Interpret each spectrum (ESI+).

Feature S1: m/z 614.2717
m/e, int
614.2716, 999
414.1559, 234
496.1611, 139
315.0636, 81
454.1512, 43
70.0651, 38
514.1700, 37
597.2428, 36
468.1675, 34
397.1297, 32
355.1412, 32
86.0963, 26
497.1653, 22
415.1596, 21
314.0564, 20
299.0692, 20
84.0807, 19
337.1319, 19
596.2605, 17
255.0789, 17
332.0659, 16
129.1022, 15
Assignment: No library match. No formula scored well. Small ions: 129.1022 C6H13N2O+, 86.0963 C5H12N+, 84.0807 C5H10N+, 70.0651 C4H8N+. It comes off at 4.1 min.

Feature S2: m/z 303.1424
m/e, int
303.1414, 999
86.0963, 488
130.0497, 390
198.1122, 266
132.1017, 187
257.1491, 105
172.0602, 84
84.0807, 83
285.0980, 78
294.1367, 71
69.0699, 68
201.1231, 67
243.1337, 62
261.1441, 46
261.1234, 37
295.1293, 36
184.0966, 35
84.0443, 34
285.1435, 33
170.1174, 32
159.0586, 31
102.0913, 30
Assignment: Tentative composition C13H20N4NaO3+. It comes off at 4.3 min.
Peak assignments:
- 69.0699: C5H9+
- 84.0443: C4H6NO+
- 84.0807: C5H10N+
- 86.0963: C5H12N+
- 102.0913: C5H12NO+
- 130.0497: C5H8NO3+ (C8H12N3Na lost)
- 132.1017: C6H14NO2+ (C7H6N3NaO lost)
- 170.1174: C9H16NO2+ (C4H4N3NaO lost)
- 172.0602: C8H9N2NaO+•
- 184.0966: C9H14NO3+ (C4H6N3Na lost)
- 198.1122: C10H16NO3+ (C3H4N3Na lost)
- 201.1231: C9H17N2O3+ (C4H3N2Na lost)
- 243.1337: C12H18N3NaO+•
- 303.1414: C13H20N4NaO3+ precursor

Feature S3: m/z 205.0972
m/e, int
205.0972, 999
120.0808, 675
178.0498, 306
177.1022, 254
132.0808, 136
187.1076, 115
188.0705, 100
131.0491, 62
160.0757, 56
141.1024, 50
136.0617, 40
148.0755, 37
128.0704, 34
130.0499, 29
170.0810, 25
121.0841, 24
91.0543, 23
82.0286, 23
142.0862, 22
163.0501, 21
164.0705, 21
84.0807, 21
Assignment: Tentatively O=C1CNC(=O)C(Cc2ccccc2)N1 or a related isomer (C11H12N2O2, [M+H]+). Class: Carboxylic acids and derivatives. It comes off at 4.2 min.
Peak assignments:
- 120.0808: C8H10N+ (C3H3NO2 lost)
- 128.0704: C6H10NO2+ (C5H3N lost)
- 131.0491: C9H7O+ (C2H6N2O lost)
- 132.0808: C9H10N+ (C2H3NO2 lost)
- 148.0755: C9H10NO+ (C2H3NO lost)
- 160.0757: C10H10NO+ (CH3NO lost)
- 177.1022: C10H13N2O+ (CO lost)
- 188.0705: C11H10NO2+ (NH3 lost)
- 205.0972: C11H13N2O2+ precursor
Ranked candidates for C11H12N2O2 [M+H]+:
- O=C1CNC(=O)C(Cc2ccccc2)N1, p=53%
- none of these, p=47%

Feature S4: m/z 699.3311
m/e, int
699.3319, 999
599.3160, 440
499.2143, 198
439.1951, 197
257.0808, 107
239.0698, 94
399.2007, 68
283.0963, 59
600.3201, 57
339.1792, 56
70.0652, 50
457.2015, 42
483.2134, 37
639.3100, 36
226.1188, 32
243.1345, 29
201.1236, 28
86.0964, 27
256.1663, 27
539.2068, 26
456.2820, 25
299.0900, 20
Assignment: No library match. No formula scored well. Small ions: 86.0964 C5H12N+, 70.0652 C4H8N+. It comes off at 4.1 min.

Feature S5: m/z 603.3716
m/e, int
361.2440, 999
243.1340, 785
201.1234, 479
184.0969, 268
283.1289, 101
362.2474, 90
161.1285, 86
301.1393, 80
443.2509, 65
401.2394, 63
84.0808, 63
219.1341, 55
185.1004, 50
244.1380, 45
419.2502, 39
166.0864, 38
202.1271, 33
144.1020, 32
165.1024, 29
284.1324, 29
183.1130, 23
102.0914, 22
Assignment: Likely CC(=O)NCCCCCN(O)C(=O)CCC(=O)NCCCCCN(O)C(=O)CCC(=O)NCCCCCN(O)C(C)=O or a close isomer (C27H50N6O9, [M+H]+). Class: Fatty Acyls. It comes off at 4.0 min.
Peak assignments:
- 84.0808: C5H10N+
- 161.1285: C7H17N2O2+
- 184.0969: C9H14NO3+
- 201.1234: C9H17N2O3+
- 219.1341: C9H19N2O4+
- 243.1340: C11H19N2O4+
- 283.1289: C13H19N2O5+
- 301.1393: C13H21N2O6+
- 361.2440: C16H33N4O5+
- 401.2394: C18H33N4O6+
- 443.2509: C20H35N4O7+ (C7H16N2O2 lost)
Ranked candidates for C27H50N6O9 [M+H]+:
- CC(=O)NCCCCCN(O)C(=O)CCC(=O)NCCCCCN(O)C(=O)CCC(=O)NCCCCCN(O)C(C)=O, p=18%
- none of these, p=82%

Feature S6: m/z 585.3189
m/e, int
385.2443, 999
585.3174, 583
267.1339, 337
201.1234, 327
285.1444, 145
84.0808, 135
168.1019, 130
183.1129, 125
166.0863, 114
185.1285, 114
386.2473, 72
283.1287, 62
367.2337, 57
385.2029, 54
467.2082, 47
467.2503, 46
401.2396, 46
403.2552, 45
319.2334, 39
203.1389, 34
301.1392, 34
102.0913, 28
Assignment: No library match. No formula scored well. Small ions: 168.1019 C9H14NO2+, 166.0863 C9H12NO2+, 84.0808 C5H10N+. It comes off at 4.1 min.

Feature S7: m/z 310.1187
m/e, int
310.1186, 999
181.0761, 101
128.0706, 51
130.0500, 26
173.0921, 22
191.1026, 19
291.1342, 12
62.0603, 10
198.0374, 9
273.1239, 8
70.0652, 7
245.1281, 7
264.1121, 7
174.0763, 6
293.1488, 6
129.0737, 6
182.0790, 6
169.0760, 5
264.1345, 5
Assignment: Tentative composition C17H16N3O3+. It comes off at 4.3 min.
Peak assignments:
- 62.0603: C2H8NO+
- 70.0652: C4H8N+
- 128.0706: C6H10NO2+ (C11H6N2O lost)
- 130.0500: C5H8NO3+ (C12H8N2 lost)
- 169.0760: C11H9N2+ (C6H7NO3 lost)
- 181.0761: C12H9N2+ (C5H7NO3 lost)
- 264.1121: C16H14N3O+ (CH2O2 lost)
- 310.1186: C17H16N3O3+ precursor

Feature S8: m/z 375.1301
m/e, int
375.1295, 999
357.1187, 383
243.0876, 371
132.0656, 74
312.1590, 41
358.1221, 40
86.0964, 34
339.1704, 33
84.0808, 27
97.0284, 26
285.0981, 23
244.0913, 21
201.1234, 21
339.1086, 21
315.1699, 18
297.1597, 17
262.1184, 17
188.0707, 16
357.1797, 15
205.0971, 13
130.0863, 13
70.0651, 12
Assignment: Tentative composition C17H19N4O6+. It comes off at 4.0 min.
Peak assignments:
- 84.0808: C5H10N+
- 86.0964: C5H12N+
- 97.0284: C5H5O2+
- 132.0656: C5H10NO3+
- 188.0707: C11H10NO2+ (C6H9N3O4 lost)
- 243.0876: C12H11N4O2+ (C5H8O4 lost)
- 262.1184: C13H16N3O3+ (C4H3NO3 lost)
- 285.0981: C14H13N4O3+ (C3H6O3 lost)
- 339.1086: C17H15N4O4+ (2 H2O lost)
- 357.1187: C17H17N4O5+ (H2O lost)
- 375.1295: C17H19N4O6+ precursor
Ranked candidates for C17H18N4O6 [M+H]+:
- Vitamin B2 aldehyde, Cc1cc2nc3c(=O)[nH]c(=O)nc-3n(CC(O)C(O)C(O)C=O)c2cc1C, p=22%
- Cc1cc2nc3c(=O)[nH]c(=O)nc-3n(CC3OC(O)C(O)C3O)c2cc1C, p=13%
- none of these, p=65%

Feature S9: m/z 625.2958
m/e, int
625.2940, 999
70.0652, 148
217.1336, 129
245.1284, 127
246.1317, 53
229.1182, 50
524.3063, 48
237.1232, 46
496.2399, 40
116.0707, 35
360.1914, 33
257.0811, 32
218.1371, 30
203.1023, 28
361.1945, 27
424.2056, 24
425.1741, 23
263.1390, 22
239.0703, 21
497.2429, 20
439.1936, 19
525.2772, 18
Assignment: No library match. No formula scored well. Small ions: 116.0707 C5H10NO2+, 70.0652 C4H8N+. It comes off at 3.9 min.

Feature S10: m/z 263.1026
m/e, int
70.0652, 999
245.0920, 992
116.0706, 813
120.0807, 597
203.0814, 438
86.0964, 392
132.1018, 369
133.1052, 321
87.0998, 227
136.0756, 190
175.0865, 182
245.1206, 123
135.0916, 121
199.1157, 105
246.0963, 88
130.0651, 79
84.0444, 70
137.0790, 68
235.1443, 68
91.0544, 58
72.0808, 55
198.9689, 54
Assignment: Tentatively O=C(O)CC1NC(=O)C(Cc2ccccc2)NC1=O or a related isomer (C13H14N2O4, [M+H]+). It comes off at 3.9 min.
Peak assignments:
- 70.0652: C4H8N+ (C9H7NO4 lost)
- 72.0808: C4H10N+ (C9H5NO4 lost)
- 84.0444: C4H6NO+ (C9H9NO3 lost)
- 91.0544: C7H7+ (C6H8N2O4 lost)
- 116.0706: C5H10NO2+ (C8H5NO2 lost)
- 120.0807: C8H10N+ (C5H5NO4 lost)
- 130.0651: C9H8N+ (C4H7NO4 lost)
- 135.0916: C8H11N2+ (C5H4O4 lost)
- 136.0756: C8H10NO+ (C5H5NO3 lost)
- 175.0865: C10H11N2O+ (C3H4O3 lost)
- 203.0814: C11H11N2O2+ (C2H4O2 lost)
- 245.0920: C13H13N2O3+ (H2O lost)
Ranked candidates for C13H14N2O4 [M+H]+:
- O=C(O)CC1NC(=O)C(Cc2ccccc2)NC1=O, p=65%
- 5-benzyl-1-methyl-3,6-dioxopiperazine-2-carboxylic acid, CN1C(=O)C(Cc2ccccc2)NC(=O)C1C(=O)O, p=6%
- none of these, p=29%

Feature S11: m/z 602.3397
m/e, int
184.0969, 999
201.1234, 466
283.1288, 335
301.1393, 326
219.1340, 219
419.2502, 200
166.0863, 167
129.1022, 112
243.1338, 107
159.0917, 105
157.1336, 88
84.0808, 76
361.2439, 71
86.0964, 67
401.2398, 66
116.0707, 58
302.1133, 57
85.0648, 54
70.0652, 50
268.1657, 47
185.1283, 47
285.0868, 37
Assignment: Tentatively O=C1CCC(=O)N(O)CCCCCNC(=O)CCC(=O)N(O)CCCCCOC(=O)CCC(=O)N(O)CCCCCN1 or a related isomer (C27H47N5O10, [M+H]+). It comes off at 3.9 min.
Peak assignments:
- 70.0652: C4H8N+
- 84.0808: C5H10N+
- 85.0648: C5H9O+
- 86.0964: C5H12N+
- 116.0707: C5H10NO2+
- 129.1022: C6H13N2O+
- 157.1336: C8H17N2O+
- 159.0917: C10H11N2+
- 166.0863: C9H12NO2+
- 184.0969: C9H14NO3+
- 185.1283: C9H17N2O2+
- 201.1234: C9H17N2O3+
- 219.1340: C9H19N2O4+
- 243.1338: C11H19N2O4+
- 268.1657: C13H22N3O3+
- 283.1288: C13H19N2O5+
- 301.1393: C13H21N2O6+
- 302.1133: C15H16N3O4+
- 361.2439: C16H33N4O5+
- 401.2398: C18H33N4O6+
- 419.2502: C18H35N4O7+ (C9H13NO3 lost)
Ranked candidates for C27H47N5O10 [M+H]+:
- O=C1CCC(=O)N(O)CCCCCNC(=O)CCC(=O)N(O)CCCCCOC(=O)CCC(=O)N(O)CCCCCN1, p=28%
- none of these, p=72%

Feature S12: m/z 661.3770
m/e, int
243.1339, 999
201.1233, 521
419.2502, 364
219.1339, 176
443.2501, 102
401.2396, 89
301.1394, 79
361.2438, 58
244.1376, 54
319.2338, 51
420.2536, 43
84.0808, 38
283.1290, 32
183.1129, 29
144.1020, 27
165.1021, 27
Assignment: Tentatively N-Succinyldesferrioxamine B, CC(=O)N(O)CCCCCNC(=O)CCC(=O)N(O)CCCCCNC(=O)CCC(=O)N(O)CCCCCNC(=O)CCC(=O)O (C29H52N6O11, [M+H]+). It comes off at 4.0 min.
Peak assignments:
- 201.1233: C9H17N2O3+
- 219.1339: C9H19N2O4+
- 243.1339: C11H19N2O4+
- 301.1394: C13H21N2O6+
- 319.2338: C14H31N4O4+
- 361.2438: C16H33N4O5+
- 401.2396: C18H33N4O6+
- 419.2502: C18H35N4O7+
- 443.2501: C20H35N4O7+
Ranked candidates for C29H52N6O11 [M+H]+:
- N-Succinyldesferrioxamine B, CC(=O)N(O)CCCCCNC(=O)CCC(=O)N(O)CCCCCNC(=O)CCC(=O)N(O)CCCCCNC(=O)CCC(=O)O, p=52%
- none of these, p=48%

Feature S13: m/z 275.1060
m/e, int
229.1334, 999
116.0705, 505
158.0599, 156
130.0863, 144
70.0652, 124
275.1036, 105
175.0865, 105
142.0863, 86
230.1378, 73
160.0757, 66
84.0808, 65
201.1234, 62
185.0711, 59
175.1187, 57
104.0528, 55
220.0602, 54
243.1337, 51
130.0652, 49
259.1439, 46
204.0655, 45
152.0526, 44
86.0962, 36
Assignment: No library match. No formula scored well. Small ions: 142.0863 C7H12NO2+, 130.0863 C6H12NO2+, 116.0705 C5H10NO2+, 84.0808 C5H10N+, 70.0652 C4H8N+. It comes off at 4.2 min.

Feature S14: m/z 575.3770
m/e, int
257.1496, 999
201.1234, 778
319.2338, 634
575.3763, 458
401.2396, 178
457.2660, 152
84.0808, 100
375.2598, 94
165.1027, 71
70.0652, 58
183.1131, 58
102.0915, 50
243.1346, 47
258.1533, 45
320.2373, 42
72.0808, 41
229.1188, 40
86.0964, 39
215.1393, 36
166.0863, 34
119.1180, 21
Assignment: Tentatively CCC(=O)N(O)CCCCCNC(=O)CCC(=O)N(O)CCCCCNC(=O)CCC(=O)N(O)CCCCCN or a related isomer (C26H50N6O8, [M+H]+). It comes off at 4.0 min.
Peak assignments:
- 70.0652: C4H8N+
- 72.0808: C4H10N+
- 84.0808: C5H10N+
- 102.0915: C5H12NO+
- 165.1027: C9H13N2O+
- 183.1131: C9H15N2O2+
- 201.1234: C9H17N2O3+
- 257.1496: C12H21N2O4+
- 319.2338: C14H31N4O4+
- 375.2598: C17H35N4O5+
- 401.2396: C18H33N4O6+ (C8H18N2O2 lost)
- 457.2660: C21H37N4O7+ (C5H14N2O lost)
- 575.3763: C26H51N6O8+ precursor
Ranked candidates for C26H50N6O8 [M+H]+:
- CCC(=O)N(O)CCCCCNC(=O)CCC(=O)N(O)CCCCCNC(=O)CCC(=O)N(O)CCCCCN, p=30%
- CC(=O)N(O)CCCCCCNC(=O)CCC(=O)N(O)CCCCCNC(=O)CCC(=O)N(O)CCCCCN (in silico), p=4%
- none of these, p=66%

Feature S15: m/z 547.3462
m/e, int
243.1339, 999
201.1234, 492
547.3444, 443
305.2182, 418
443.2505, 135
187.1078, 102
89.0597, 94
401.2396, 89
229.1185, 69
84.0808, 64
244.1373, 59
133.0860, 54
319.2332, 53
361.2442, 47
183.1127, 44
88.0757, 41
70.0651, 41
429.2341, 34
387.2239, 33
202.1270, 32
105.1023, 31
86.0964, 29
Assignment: Tentatively CC(=O)N(O)CCCCCNC(=O)CCC(=O)N(O)CCCCCNC(=O)CCC(=O)N(O)CCCCN or a related isomer (C24H46N6O8, [M+H]+). It comes off at 3.9 min.
Peak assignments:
- 70.0651: C4H8N+
- 84.0808: C5H10N+
- 88.0757: C4H10NO+
- 89.0597: C4H9O2+
- 133.0860: C6H13O3+
- 183.1127: C9H15N2O2+
- 187.1078: C8H15N2O3+
- 201.1234: C9H17N2O3+
- 229.1185: C10H17N2O4+
- 243.1339: C11H19N2O4+
- 305.2182: C13H29N4O4+
- 319.2332: C14H31N4O4+
- 361.2442: C16H33N4O5+ (C8H14N2O3 lost)
- 401.2396: C18H33N4O6+ (C6H14N2O2 lost)
- 443.2505: C20H35N4O7+ (C4H12N2O lost)
- 547.3444: C24H47N6O8+ precursor
Ranked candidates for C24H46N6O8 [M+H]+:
- CC(=O)N(O)CCCCCNC(=O)CCC(=O)N(O)CCCCCNC(=O)CCC(=O)N(O)CCCCN, p=37%
- none of these, p=63%

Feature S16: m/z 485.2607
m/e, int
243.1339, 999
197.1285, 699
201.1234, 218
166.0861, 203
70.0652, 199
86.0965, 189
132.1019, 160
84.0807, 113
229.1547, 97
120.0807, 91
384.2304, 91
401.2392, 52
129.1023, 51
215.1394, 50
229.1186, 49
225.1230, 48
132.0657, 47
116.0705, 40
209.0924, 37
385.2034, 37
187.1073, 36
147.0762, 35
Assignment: Tentative composition C22H37N4O8+. It comes off at 4.1 min.
Peak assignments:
- 70.0652: C4H8N+
- 84.0807: C5H10N+
- 86.0965: C5H12N+
- 116.0705: C5H10NO2+
- 120.0807: C8H10N+
- 129.1023: C6H13N2O+
- 132.0657: C5H10NO3+
- 132.1019: C6H14NO2+
- 166.0861: C9H12NO2+
- 197.1285: C10H17N2O2+
- 201.1234: C9H17N2O3+
- 215.1394: C10H19N2O3+
- 225.1230: C11H17N2O3+
- 229.1186: C10H17N2O4+
- 229.1547: C11H21N2O3+
- 243.1339: C11H19N2O4+
- 401.2392: C18H33N4O6+ (C4H4O2 lost)

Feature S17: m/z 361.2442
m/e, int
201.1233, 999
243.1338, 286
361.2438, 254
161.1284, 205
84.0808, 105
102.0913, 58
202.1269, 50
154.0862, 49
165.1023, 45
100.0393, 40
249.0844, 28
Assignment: Tentatively CC(=O)N(O)CCCCCNC(=O)CCC(=O)N(O)CCCCCN (C16H32N4O5, [M+H]+). It comes off at 4.2 min.
Peak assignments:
- 84.0808: C5H10N+
- 100.0393: C4H6NO2+
- 102.0913: C5H12NO+
- 154.0862: C8H12NO2+
- 161.1284: C7H17N2O2+
- 165.1023: C9H13N2O+ (C7H20N2O4 lost)
- 201.1233: C9H17N2O3+ (C7H16N2O2 lost)
- 243.1338: C11H19N2O4+ (C5H14N2O lost)
- 361.2438: C16H33N4O5+ precursor
Ranked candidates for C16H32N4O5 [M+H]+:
- CC(=O)N(O)CCCCCNC(=O)CCC(=O)N(O)CCCCCN, p=66%
- none of these, p=34%

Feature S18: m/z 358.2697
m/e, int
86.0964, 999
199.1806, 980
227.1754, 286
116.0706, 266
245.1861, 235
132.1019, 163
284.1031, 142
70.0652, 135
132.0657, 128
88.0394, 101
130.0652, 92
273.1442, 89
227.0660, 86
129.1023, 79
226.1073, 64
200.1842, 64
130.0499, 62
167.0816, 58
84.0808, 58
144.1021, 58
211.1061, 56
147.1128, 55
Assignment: C18H36N3O4+; most likely C18H35N3O4 as [M+H]+. No structure assigned. It comes off at 4.0 min.
Peak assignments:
- 70.0652: C4H8N+
- 84.0808: C5H10N+
- 86.0964: C5H12N+
- 88.0394: C3H6NO2+
- 116.0706: C5H10NO2+
- 129.1023: C6H13N2O+
- 130.0499: C5H8NO3+
- 130.0652: C9H8N+
- 132.0657: C5H10NO3+
- 132.1019: C6H14NO2+
- 144.1021: C7H14NO2+
- 147.1128: C6H15N2O2+
- 167.0816: C8H11N2O2+ (C10H25NO2 lost)
- 199.1806: C11H23N2O+ (C7H13NO3 lost)
- 227.1754: C12H23N2O2+ (C6H13NO2 lost)
- 245.1861: C12H25N2O3+ (C6H11NO lost)
Ranked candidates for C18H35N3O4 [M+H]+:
- Leu-leu-leu, CC(C)CC(N)C(=O)NC(CC(C)C)C(=O)NC(CC(C)C)C(=O)O, p=15%
- Ile-Ile-Ile, CCC(C)C(N)C(=O)NC(C(=O)NC(C(=O)O)C(C)CC)C(C)CC, p=4%
- none of these, p=81%

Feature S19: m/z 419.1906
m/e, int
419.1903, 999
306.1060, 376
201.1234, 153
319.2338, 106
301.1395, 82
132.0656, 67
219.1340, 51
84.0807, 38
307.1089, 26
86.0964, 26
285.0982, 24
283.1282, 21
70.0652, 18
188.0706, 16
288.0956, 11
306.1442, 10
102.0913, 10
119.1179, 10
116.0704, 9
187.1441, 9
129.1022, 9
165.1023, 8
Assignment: C18H28N4NaO6+; most likely C18H28N4O6 as [M+Na]+. No structure assigned. Another ion of the same compound would help confirm this. It comes off at 3.9 min.
Peak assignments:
- 70.0652: C4H8N+
- 84.0807: C5H10N+
- 86.0964: C5H12N+
- 132.0656: C5H10NO3+
- 188.0706: C11H10NO2+
- 201.1234: C9H17N2O3+
- 219.1340: C9H19N2O4+
- 283.1282: C13H19N2O5+ (C5H9N2NaO lost)
- 301.1395: C13H21N2O6+ (C5H7N2Na lost)
- 306.1060: C12H17N3NaO5+ (C6H11NO lost)
- 419.1903: C18H28N4NaO6+ precursor

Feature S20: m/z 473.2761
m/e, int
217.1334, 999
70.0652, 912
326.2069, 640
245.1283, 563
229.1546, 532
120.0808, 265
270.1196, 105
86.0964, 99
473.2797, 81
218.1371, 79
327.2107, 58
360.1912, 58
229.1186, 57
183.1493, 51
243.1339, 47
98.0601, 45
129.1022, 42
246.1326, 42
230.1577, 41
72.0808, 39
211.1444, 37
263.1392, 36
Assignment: C25H37N4O5+; most likely C25H36N4O5 as [M+H]+. No structure assigned. Class: Polypeptides. It comes off at 4.1 min.
Peak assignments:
- 70.0652: C4H8N+
- 86.0964: C5H12N+
- 98.0601: C5H8NO+
- 120.0808: C8H10N+
- 129.1022: C6H13N2O+
- 183.1493: C10H19N2O+
- 217.1334: C13H17N2O+
- 229.1186: C10H17N2O4+
- 229.1546: C11H21N2O3+
- 243.1339: C11H19N2O4+
- 245.1283: C14H17N2O2+
- 326.2069: C16H28N3O4+ (C9H9NO lost)
- 360.1912: C19H26N3O4+ (C6H11NO lost)
- 473.2797: C25H37N4O5+ precursor
Ranked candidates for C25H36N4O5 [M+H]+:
- CCC(C)C(NC(=O)C1CCCN1C(=O)C(Cc1ccccc1)NC(=O)C1CCCN1)C(=O)O (in silico), p=16%
- CC(C)CC(NC(=O)C1CCCN1C(=O)C(Cc1ccccc1)NC(=O)C1CCCN1)C(=O)O (in silico), p=5%
- none of these, p=79%

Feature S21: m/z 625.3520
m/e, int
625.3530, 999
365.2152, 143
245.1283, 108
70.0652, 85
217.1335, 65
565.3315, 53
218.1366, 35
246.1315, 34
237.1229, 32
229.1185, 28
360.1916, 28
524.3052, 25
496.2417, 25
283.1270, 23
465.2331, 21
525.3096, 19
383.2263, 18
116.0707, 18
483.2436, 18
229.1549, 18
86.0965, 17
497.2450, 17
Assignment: Tentatively CC(=O)NCCCCCN(O)C(=O)CCC(=O)NCCCCCN(O)C(=O)CCC(=O)NCCCCCN(O)C(C)=O (C27H50N6O9, [M+Na]+). It comes off at 4.0 min.
Peak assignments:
- 70.0652: C4H8N+
- 86.0965: C5H12N+
- 116.0707: C5H10NO2+
- 217.1335: C13H17N2O+
- 229.1185: C10H17N2O4+
- 229.1549: C11H21N2O3+
- 237.1229: C12H17N2O3+
- 245.1283: C14H17N2O2+
- 360.1916: C19H29NaO5+•
- 497.2450: C20H36N5NaO8+•
- 524.3052: C23H43N5NaO7+ (C4H7NO2 lost)
- 565.3315: C25H46N6NaO7+ (C2H4O2 lost)
- 625.3530: C27H50N6NaO9+ precursor
Ranked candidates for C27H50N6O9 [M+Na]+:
- CC(=O)NCCCCCN(O)C(=O)CCC(=O)NCCCCCN(O)C(=O)CCC(=O)NCCCCCN(O)C(C)=O, p=52%
- none of these, p=48%

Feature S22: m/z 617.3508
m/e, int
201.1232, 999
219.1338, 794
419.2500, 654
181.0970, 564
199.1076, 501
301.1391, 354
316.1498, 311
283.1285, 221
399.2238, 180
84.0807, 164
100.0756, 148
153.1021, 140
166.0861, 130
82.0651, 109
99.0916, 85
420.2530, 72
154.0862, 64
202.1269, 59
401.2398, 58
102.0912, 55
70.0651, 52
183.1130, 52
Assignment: Tentatively O=C1CCC(=O)N(O)CCCCCNC(=O)CCC(=O)N(O)CCCCCN(O)C(=O)CCC(=O)N(O)CCCCCN1 or a related isomer (C27H48N6O10, [M+H]+). It comes off at 4.0 min.
Peak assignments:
- 70.0651: C4H8N+
- 82.0651: C5H8N+
- 84.0807: C5H10N+
- 99.0916: C5H11N2+
- 100.0756: C5H10NO+
- 102.0912: C5H12NO+
- 153.1021: C8H13N2O+
- 154.0862: C8H12NO2+
- 166.0861: C9H12NO2+
- 181.0970: C9H13N2O2+
- 183.1130: C9H15N2O2+
- 199.1076: C9H15N2O3+
- 201.1232: C9H17N2O3+
- 219.1338: C9H19N2O4+
- 283.1285: C13H19N2O5+
- 301.1391: C13H21N2O6+
- 316.1498: C13H22N3O6+
- 399.2238: C18H31N4O6+
- 401.2398: C18H33N4O6+
- 419.2500: C18H35N4O7+ (C9H14N2O3 lost)

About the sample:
Source: Micromonospora chokoriensis
Instrument: Q Exactive
This injection: extract: Bligh and Dyer extraction, lower layer, methanol reconstituted; method: Q Exactive; medium: A1 agar
Title: Micromonospora DesFerrioxamines
Keywords: Micromonospora, Desferrioxamine, Ferrioxamine
